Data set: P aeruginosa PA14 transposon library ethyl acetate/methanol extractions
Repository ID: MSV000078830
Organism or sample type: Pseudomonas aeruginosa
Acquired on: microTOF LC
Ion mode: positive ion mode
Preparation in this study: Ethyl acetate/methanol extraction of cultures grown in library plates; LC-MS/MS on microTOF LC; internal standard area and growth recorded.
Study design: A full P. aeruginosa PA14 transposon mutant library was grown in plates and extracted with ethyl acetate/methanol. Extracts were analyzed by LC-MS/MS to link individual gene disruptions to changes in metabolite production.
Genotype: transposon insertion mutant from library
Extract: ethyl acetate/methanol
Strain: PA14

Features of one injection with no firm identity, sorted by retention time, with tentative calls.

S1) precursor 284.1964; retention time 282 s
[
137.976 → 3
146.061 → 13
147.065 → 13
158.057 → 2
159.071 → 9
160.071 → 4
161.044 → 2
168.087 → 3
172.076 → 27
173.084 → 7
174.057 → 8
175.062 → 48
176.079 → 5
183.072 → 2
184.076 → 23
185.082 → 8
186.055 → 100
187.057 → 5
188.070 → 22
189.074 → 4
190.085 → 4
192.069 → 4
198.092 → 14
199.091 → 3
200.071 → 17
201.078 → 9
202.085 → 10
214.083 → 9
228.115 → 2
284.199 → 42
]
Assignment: Probably not a sample metabolite as such: calcium adduct ion, CaC13H30N3O+.

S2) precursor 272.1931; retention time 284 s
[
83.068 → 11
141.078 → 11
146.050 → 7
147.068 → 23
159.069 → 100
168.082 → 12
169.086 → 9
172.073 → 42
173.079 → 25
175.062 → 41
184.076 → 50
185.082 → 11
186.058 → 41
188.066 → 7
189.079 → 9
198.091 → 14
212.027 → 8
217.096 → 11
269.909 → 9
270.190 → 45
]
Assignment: Probably not a sample metabolite as such: magnesium adduct ion, MgC13H27N3Na+.

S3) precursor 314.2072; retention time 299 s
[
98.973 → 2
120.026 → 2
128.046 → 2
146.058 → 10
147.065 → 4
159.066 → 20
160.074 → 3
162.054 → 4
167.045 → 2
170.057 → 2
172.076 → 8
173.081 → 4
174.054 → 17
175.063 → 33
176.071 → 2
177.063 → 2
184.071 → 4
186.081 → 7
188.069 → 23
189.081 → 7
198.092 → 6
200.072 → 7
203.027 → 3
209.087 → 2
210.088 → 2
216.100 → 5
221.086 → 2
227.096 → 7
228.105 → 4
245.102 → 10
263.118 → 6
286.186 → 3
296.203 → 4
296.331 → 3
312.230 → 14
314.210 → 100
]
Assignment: Probably not a sample metabolite as such: magnesium adduct ion, MgC16H33NOCl+.

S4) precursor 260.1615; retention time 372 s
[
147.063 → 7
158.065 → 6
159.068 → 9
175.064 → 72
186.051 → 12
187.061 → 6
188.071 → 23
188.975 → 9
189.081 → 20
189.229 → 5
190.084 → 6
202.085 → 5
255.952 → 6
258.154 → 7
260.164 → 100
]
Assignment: [M+H]+ of C16H21NO2; best candidate, uncertain: 2-heptyl-3-hydroxy-4(1H)-Quinolone, CCCCCCCc1nc2ccccc2c(O)c1O.
Ranked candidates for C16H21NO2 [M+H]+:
  2-heptyl-3-hydroxy-4(1H)-Quinolone, CCCCCCCc1nc2ccccc2c(O)c1O, p=0.51
  other, p=0.49
Assigned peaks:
  188.071 = C11H10NO2+ (C5H12 lost)
  202.085 = C12H12NO2+ (C4H10 lost)
  260.164 = precursor

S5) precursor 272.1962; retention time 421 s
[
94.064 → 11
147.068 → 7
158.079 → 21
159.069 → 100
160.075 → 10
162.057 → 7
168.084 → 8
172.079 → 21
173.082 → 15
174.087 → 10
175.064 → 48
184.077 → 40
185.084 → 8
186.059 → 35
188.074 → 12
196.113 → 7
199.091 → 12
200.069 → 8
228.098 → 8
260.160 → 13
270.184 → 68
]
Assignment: Probably not a sample metabolite as such: magnesium adduct ion, MgC13H27N3Na+. A better scan would help confirm this.

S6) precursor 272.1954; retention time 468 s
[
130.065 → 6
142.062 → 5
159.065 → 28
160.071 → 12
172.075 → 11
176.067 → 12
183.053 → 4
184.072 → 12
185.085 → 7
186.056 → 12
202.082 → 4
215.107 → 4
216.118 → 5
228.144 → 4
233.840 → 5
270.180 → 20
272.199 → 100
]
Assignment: Probably not a sample metabolite as such: magnesium adduct ion, MgC13H27N3Na+.

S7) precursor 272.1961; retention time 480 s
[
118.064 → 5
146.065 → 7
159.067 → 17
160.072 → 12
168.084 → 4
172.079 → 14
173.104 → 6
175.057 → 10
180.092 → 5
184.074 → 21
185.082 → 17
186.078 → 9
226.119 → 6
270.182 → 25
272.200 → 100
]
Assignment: Probably not a sample metabolite as such: magnesium adduct ion, MgC13H27N3Na+. A better scan would help confirm this.

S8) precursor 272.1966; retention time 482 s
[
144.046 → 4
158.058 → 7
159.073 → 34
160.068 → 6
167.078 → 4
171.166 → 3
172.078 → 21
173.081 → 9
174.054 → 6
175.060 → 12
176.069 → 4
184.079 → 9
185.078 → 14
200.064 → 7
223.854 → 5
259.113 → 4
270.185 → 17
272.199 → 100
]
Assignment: Probably not a sample metabolite as such: magnesium adduct ion, MgC13H27N3Na+. A better scan would help confirm this.

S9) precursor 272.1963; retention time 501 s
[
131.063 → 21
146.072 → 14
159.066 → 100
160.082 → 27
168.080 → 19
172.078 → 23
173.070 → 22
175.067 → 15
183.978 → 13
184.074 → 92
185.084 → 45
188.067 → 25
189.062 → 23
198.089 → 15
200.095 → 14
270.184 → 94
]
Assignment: Probably not a sample metabolite as such: magnesium adduct ion, MgC13H27N3Na+. A better scan would help confirm this.
